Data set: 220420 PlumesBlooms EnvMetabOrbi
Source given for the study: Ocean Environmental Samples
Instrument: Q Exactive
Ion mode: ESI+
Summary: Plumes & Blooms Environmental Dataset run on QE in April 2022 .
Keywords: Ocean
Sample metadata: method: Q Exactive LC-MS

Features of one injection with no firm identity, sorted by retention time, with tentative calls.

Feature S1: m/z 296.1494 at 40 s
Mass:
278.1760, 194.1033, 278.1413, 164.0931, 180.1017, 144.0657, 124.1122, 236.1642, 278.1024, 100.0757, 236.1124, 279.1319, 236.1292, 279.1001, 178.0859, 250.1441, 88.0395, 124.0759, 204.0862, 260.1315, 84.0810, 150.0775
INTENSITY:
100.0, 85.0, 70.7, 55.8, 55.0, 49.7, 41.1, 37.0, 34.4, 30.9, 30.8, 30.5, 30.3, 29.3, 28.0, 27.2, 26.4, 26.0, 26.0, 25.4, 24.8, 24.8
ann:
-, C7H16NO5+, -, -, C10H14NO2+, C6H10NO3+, C8H14N+, -, -, C5H10NO+, -, -, C13H18NO3+ (loss of C2H4O2), -, C10H12NO2+, C14H20NO3+ (loss of CH2O2), C3H6NO2+, C7H10NO+, C8H14NO5+ (loss of C7H8), -, C5H10N+, -
Result: Ion formula probably C15H22NO5+. Estimated probability 0.77.

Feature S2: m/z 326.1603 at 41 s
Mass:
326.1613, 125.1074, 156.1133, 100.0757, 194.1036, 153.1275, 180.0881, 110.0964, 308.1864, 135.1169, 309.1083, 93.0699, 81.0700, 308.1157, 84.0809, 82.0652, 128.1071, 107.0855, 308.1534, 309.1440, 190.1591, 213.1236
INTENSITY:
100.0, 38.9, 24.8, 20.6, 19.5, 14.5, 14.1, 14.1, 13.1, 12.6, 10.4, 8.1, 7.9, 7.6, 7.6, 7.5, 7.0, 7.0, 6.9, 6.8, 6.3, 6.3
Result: Ion formula probably C16H24NO6+. The call may need more than this one scan.

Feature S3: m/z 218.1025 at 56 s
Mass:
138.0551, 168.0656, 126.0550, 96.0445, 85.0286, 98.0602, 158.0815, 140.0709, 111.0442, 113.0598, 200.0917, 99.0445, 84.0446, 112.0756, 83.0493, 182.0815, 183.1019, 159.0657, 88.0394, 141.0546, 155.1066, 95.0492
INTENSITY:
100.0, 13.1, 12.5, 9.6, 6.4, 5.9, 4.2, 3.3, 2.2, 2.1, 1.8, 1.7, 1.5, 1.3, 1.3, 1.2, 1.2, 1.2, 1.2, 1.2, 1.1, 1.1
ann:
C7H8NO2+ (loss of C2H8O3), C8H10NO3+ (loss of CH6O2), C6H8NO2+ (loss of C3H8O3), C5H6NO+, C4H5O2+, C5H8NO+, C7H12NO3+ (loss of C2H4O2), -, -, -, -, -, -, -, -, -, -, -, -, -, -, -
Result: Tentatively COC1C(CO)OC(O)C(NC(C)=O)C1O or a related isomer (C9H17NO6, [M+H-H2O]+). Estimated probability 0.50.
Possible structures for C9H17NO6 [M+H-H2O]+ (probability): COC1C(CO)OC(O)C(NC(C)=O)C1O (16%); COC1C(O)C(CO)OC(O)C1NC(C)=O (16%); COCC1OC(O)C(NC(C)=O)C(O)C1O (9%); Methyl 2-acetamido-2-deoxy-glucopyranoside, COC1OC(CO)C(O)C(O)C1NC(C)=O (7%); other (52%)

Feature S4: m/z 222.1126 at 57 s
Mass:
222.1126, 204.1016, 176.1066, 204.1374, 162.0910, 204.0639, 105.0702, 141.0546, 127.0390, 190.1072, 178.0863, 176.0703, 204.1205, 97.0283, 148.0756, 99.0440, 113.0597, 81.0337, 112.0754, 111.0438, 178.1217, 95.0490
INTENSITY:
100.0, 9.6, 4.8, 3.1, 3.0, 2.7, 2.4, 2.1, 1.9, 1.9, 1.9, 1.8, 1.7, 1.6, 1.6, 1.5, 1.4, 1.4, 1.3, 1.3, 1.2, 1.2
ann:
precursor, C12H14NO2+ (loss of H2O), C11H14NO+ (loss of CH2O2), -, C10H12NO+ (loss of C2H4O2), -, C8H9+, C7H9O3+ (loss of C5H7N), C6H7O3+ (loss of C6H9N), -, C10H12NO2+ (loss of C2H4O), C10H10NO2+ (loss of C2H6O), -, C5H5O2+, C9H10NO+ (loss of C3H6O2), C5H7O2+, C6H9O2+, C5H5O+, C6H10NO+, C6H7O2+, -, C6H7O+
Result: C12H16NO3+; most likely C12H15NO3 as [M+H]+. No structure assigned. Estimated probability 0.80.

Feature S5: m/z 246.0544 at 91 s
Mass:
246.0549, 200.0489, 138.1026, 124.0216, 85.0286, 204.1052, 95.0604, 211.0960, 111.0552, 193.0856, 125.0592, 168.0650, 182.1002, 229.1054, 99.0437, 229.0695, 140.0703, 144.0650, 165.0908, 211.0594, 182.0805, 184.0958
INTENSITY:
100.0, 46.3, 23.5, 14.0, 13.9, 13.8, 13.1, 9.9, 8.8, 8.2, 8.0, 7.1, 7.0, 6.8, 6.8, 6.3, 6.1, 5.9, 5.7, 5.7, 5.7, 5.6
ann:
precursor, C7H10N3O2S+ (loss of CH2O2), C7H12N3+, C6H6NS+, C4H5O2+, -, C5H7N2+, -, C5H7N2O+, -, C7H9O2+, C8H10NO3+ (loss of H2N2OS), -, -, C5H7O2+, -, C7H10NO2+, C6H10NO3+, -, C8H9N3O4+•, -, -
Result: Ion formula probably C8H12N3O4S+. A better scan would help confirm this. Estimated probability 0.88.

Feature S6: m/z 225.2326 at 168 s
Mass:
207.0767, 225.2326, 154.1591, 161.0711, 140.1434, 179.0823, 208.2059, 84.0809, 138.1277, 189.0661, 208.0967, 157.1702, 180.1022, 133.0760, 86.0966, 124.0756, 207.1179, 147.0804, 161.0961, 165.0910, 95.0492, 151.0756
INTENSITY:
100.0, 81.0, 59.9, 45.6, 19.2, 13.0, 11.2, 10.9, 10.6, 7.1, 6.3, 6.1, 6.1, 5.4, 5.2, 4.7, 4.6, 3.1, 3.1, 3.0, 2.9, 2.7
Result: Ion formula probably C14H29N2+.

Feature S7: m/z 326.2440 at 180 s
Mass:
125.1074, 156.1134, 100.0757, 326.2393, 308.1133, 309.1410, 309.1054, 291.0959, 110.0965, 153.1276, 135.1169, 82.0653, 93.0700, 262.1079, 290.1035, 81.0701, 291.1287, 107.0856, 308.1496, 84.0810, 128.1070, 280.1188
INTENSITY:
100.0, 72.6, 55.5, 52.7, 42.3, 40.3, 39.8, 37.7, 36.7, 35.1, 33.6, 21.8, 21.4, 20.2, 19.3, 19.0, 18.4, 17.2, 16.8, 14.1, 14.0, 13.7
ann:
C7H13N2+, C7H14N3O+, C5H10NO+, -, -, -, -, -, C7H12N+, C10H17O+, C10H15+, C5H8N+, C7H9+, -, -, C6H9+, -, C8H11+, -, C5H10N+, C7H14NO+, -
Result: Ion formula probably C17H32N3O3+. Estimated probability 0.54.

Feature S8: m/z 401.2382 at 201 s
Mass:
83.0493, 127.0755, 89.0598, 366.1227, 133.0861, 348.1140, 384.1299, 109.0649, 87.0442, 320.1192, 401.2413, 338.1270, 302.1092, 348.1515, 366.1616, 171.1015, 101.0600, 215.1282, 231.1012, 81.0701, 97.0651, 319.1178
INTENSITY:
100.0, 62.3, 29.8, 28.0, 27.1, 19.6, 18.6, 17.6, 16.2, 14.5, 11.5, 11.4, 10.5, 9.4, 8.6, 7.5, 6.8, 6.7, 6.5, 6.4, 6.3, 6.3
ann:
C5H7O+, C7H11O2+, C4H9O2+, -, C6H13O3+, -, -, C7H9O+, C4H7O2+, -, precursor, -, -, -, -, C9H15O3+, C5H9O2+, C11H19O4+, -, C6H9+, C6H9O+, -
Result: C17H37O10+; most likely C17H36O10 as [M+H]+. No structure assigned. A better scan would help confirm this. Estimated probability 0.90.

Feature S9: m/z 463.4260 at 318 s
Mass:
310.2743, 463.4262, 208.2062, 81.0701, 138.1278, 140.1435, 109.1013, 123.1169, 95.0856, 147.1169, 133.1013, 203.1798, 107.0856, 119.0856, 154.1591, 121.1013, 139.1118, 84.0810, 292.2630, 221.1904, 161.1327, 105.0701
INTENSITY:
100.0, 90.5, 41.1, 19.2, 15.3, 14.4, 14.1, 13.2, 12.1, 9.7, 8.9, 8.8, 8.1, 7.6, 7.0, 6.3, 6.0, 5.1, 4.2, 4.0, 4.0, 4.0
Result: Tentative formulas, best first: C29H55N2O2+ (100% of fragment height). If C29H55N2O2+: main product ions: 310.2743 C19H36NO2+, 292.2630 C19H34NO+, 221.1904 C15H25O+, 208.2062 C14H26N+, 203.1798 C15H23+, 154.1591 C10H20N+, 147.1169 C11H15+, 140.1435 C9H18N+, 139.1118 C9H15O+, 138.1278 C9H16N+, 133.1013 C10H13+, 123.1169 C9H15+, 121.1013 C9H13+, 119.0856 C9H11+, 109.1013 C8H13+, 107.0856 C8H11+, 95.0856 C7H11+, 84.0810 C5H10N+, 81.0701 C6H9+.

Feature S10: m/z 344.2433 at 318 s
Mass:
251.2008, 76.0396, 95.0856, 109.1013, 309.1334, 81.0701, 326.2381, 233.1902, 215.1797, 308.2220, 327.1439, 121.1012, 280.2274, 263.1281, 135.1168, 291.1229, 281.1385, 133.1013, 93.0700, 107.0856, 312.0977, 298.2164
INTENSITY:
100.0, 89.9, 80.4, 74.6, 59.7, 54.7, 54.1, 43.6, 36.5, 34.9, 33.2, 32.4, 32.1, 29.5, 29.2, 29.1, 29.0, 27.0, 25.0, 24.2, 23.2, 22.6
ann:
C16H27O2+ (loss of C2H7NO3), C2H6NO2+, C7H11+, C8H13+, -, C6H9+, -, C16H25O+, C16H23+, C18H30NO3+ (loss of 2 H2O), -, C9H13+, C17H30NO2+ (loss of CH2O2 + H2O), -, C10H15+, -, -, C10H13+, C7H9+, C8H11+, -, -
Result: C18H34NO5+; most likely C18H33NO5 as [M+H]+. No structure assigned. Likely class: Carboxylic acids and derivatives. Estimated probability 0.88.
Possible structures for C18H33NO5 [M+H]+ (probability): O=C(O)CNC(=O)CCCCCCCCC(=O)CCCCCCO (in silico) (12%); 16-(carboxymethylamino)-16-oxohexadecanoic acid, O=C(O)CCCCCCCCCCCCCCC(=O)NCC(=O)O (in silico) (3%); other (85%)

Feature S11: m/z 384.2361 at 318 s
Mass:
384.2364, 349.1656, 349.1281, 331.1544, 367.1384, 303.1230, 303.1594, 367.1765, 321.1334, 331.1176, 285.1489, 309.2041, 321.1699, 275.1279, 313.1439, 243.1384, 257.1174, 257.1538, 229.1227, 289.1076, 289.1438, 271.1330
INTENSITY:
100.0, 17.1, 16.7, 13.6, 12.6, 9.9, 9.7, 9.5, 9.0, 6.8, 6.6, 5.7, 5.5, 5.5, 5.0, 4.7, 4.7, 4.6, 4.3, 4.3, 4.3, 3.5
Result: Losses from the precursor: C2H5NO2 to 309.2041.

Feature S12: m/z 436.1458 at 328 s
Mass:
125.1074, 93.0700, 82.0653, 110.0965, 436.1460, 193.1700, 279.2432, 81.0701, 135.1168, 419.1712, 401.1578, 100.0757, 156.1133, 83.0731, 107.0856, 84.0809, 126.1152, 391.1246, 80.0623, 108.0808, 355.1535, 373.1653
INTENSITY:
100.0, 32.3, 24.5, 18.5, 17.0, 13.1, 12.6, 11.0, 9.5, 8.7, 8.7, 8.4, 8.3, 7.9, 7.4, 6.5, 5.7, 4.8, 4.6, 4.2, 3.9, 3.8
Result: Small ions: 156.1133 C7H14N3O+, 135.1168 C10H15+, 125.1074 C7H13N2+, 110.0965 C7H12N+, 107.0856 C8H11+, 100.0757 C5H10NO+, 93.0700 C7H9+, 84.0809 C5H10N+, 82.0653 C5H8N+, 81.0701 C6H9+. Tentative formulas, best first: C18H22N5O8+ (83% of fragment height).

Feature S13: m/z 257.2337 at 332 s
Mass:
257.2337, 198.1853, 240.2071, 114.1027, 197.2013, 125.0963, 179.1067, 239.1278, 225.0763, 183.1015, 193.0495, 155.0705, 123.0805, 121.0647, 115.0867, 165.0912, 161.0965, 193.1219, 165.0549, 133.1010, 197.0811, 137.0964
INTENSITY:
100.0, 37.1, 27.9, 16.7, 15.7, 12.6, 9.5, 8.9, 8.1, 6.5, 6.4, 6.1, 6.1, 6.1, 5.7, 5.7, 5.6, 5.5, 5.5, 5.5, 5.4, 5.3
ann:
precursor, C12H24NO+ (loss of CH5N3), C13H26N3O+ (loss of NH3), C5H12N3+, C12H25N2+ (loss of CH4N2O), C8H13O+, -, -, -, -, -, -, C8H11O+, C8H9O+, C5H11N2O+, -, -, -, -, C10H13+, -, C9H13O+
Result: Ion formula probably C13H29N4O+. Estimated probability 0.57.
Possible structures for C13H28N4O [M+H]+ (probability): CCCCCCCC(=O)NCCCCNC(=N)N (in silico) (11%); other (89%)

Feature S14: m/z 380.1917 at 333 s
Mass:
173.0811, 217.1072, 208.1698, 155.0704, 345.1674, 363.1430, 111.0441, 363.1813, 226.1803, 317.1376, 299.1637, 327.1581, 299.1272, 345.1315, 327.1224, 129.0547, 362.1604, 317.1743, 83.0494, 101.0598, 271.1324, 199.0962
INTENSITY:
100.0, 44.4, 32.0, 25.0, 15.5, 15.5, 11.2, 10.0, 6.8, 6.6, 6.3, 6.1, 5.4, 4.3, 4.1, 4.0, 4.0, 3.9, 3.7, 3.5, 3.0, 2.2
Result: Tentative formulas, best first: C16H30NO9+ (57% of fragment height). If right, neutral C16H26O9, [M+NH4]+. If C16H30NO9+: peaks explained: 226.1803 C13H24NO2+, 217.1072 C10H17O5+, 208.1698 C13H22NO+, 173.0811 C8H13O4+, 155.0704 C8H11O3+, 129.0547 C6H9O3+, 111.0441 C6H7O2+.

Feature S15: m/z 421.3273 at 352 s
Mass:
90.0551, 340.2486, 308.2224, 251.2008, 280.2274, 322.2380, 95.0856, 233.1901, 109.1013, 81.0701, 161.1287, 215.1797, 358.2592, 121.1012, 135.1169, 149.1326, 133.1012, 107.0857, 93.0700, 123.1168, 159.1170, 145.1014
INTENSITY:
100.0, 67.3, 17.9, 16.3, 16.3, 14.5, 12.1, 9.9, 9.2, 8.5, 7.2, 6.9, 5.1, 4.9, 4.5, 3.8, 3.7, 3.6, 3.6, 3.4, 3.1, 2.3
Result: Small ions: 161.1287 C7H17N2O2+, 109.1013 C8H13+, 95.0856 C7H11+, 90.0551 C3H8NO2+, 81.0701 C6H9+. Tentative formulas, best first: C21H45N2O6+ (84% of fragment height).

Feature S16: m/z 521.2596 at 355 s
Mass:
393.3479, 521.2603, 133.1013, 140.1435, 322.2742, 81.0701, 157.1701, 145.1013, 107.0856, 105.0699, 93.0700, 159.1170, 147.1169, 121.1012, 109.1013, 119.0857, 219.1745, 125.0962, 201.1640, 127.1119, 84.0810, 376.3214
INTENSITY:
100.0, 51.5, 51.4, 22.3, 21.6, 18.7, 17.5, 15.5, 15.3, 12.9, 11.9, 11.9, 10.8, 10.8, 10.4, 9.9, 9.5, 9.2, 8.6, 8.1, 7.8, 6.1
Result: Small ions: 159.1170 C12H15+, 157.1701 C9H21N2+, 147.1169 C11H15+, 145.1013 C11H13+, 140.1435 C9H18N+, 133.1013 C10H13+, 127.1119 C8H15O+, 125.0962 C8H13O+, 121.1012 C9H13+, 119.0857 C9H11+, 109.1013 C8H13+, 107.0856 C8H11+, 105.0699 C8H9+, 93.0700 C7H9+, 84.0810 C5H10N+, 81.0701 C6H9+.

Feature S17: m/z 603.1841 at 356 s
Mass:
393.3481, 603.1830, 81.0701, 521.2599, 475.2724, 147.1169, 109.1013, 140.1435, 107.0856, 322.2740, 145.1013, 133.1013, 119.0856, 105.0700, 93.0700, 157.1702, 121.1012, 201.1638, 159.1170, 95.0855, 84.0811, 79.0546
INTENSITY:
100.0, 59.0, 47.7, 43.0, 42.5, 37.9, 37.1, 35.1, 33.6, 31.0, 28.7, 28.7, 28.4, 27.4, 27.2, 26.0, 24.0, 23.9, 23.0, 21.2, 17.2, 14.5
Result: Small ions: 159.1170 C12H15+, 157.1702 C9H21N2+, 147.1169 C11H15+, 145.1013 C11H13+, 140.1435 C9H18N+, 133.1013 C10H13+, 121.1012 C9H13+, 119.0856 C9H11+, 109.1013 C8H13+, 107.0856 C8H11+, 105.0700 C8H9+, 95.0855 C7H11+, 93.0700 C7H9+, 84.0811 C5H10N+, 81.0701 C6H9+, 79.0546 C6H7+. Often a marker: 84.0811 (lysine or pipecolate immonium); isomers are possible.

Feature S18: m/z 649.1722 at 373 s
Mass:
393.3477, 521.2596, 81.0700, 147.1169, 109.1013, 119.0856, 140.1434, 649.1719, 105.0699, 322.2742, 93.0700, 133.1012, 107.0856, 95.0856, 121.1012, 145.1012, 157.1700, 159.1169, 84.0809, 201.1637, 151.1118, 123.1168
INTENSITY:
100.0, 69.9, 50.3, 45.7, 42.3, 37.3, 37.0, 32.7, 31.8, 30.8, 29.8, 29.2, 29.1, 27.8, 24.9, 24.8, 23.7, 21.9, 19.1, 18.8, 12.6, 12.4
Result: Small ions: 159.1169 C12H15+, 157.1700 C9H21N2+, 151.1118 C10H15O+, 147.1169 C11H15+, 145.1012 C11H13+, 140.1434 C9H18N+, 133.1012 C10H13+, 123.1168 C9H15+, 121.1012 C9H13+, 119.0856 C9H11+, 109.1013 C8H13+, 107.0856 C8H11+, 105.0699 C8H9+, 95.0856 C7H11+, 93.0700 C7H9+, 84.0809 C5H10N+, 81.0700 C6H9+. Often a marker: 84.0809 (lysine or pipecolate immonium); isomers are possible.

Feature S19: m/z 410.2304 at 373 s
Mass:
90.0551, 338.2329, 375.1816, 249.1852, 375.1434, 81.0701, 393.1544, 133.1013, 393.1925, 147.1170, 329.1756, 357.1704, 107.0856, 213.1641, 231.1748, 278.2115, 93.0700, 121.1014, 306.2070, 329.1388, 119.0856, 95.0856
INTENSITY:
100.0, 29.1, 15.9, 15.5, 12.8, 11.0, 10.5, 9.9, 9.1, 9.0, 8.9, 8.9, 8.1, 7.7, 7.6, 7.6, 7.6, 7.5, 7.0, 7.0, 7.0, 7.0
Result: Tentative formulas, best first: C18H37NO7P+ (83% of fragment height). If right, neutral C18H36NO7P, [M+H]+. If C18H37NO7P+: fragments: 306.2070 C18H28NO3+, 278.2115 C17H28NO2+, 249.1852 C16H25O2+, 231.1748 C16H23O+, 213.1641 C16H21+, 147.1170 C11H15+, 133.1013 C10H13+, 121.1014 C9H13+, 119.0856 C9H11+, 107.0856 C8H11+, 95.0856 C7H11+, 93.0700 C7H9+, 90.0551 C3H8NO2+, 81.0701 C6H9+.

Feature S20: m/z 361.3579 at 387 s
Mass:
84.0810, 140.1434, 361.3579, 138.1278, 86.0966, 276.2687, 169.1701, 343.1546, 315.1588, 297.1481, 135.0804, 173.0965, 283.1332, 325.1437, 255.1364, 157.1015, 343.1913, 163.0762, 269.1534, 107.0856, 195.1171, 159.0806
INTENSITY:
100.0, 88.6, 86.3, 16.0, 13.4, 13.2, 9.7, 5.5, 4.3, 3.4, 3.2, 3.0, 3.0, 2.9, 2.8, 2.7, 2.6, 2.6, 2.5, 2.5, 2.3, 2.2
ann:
C5H10N+, C9H18N+, precursor, C9H16N+, C5H12N+, C19H34N+ (loss of C5H11N), C10H21N2+, -, -, -, -, -, -, -, -, -, -, -, -, -, -, -
Result: C24H45N2+; most likely C24H44N2 as [M+H]+. No structure assigned. Estimated probability 0.78.

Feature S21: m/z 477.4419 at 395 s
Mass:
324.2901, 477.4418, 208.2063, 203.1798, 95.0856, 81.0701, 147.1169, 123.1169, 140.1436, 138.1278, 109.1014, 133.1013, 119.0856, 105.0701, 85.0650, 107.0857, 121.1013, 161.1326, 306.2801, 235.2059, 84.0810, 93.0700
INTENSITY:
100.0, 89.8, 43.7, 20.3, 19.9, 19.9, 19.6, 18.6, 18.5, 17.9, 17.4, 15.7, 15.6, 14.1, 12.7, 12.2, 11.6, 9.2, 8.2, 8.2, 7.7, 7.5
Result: Tentative formulas, best first: C30H57N2O2+ (100% of fragment height). If C30H57N2O2+: fragments: 324.2901 C20H38NO2+, 306.2801 C20H36NO+, 235.2059 C16H27O+, 208.2063 C14H26N+, 203.1798 C15H23+, 161.1326 C12H17+, 147.1169 C11H15+, 140.1436 C9H18N+, 138.1278 C9H16N+, 133.1013 C10H13+, 123.1169 C9H15+, 121.1013 C9H13+, 119.0856 C9H11+, 109.1014 C8H13+, 107.0857 C8H11+, 105.0701 C8H9+, 95.0856 C7H11+, 93.0700 C7H9+, 85.0650 C5H9O+, 84.0810 C5H10N+, 81.0701 C6H9+.

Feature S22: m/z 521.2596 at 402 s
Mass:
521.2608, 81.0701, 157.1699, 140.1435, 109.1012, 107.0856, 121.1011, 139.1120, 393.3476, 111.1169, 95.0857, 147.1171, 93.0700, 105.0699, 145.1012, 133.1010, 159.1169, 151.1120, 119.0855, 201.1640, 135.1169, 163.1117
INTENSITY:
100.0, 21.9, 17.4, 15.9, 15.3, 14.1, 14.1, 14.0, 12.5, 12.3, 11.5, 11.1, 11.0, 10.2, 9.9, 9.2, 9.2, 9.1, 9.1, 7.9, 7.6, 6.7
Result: Small ions: 163.1117 C11H15O+, 159.1169 C12H15+, 157.1699 C9H21N2+, 151.1120 C10H15O+, 147.1171 C11H15+, 145.1012 C11H13+, 140.1435 C9H18N+, 139.1120 C9H15O+, 135.1169 C10H15+, 133.1010 C10H13+, 121.1011 C9H13+, 119.0855 C9H11+, 111.1169 C8H15+, 109.1012 C8H13+, 107.0856 C8H11+, 105.0699 C8H9+, 95.0857 C7H11+, 93.0700 C7H9+, 81.0701 C6H9+. Tentative formulas, best first: C25H37N4O8+ (95% of fragment height).
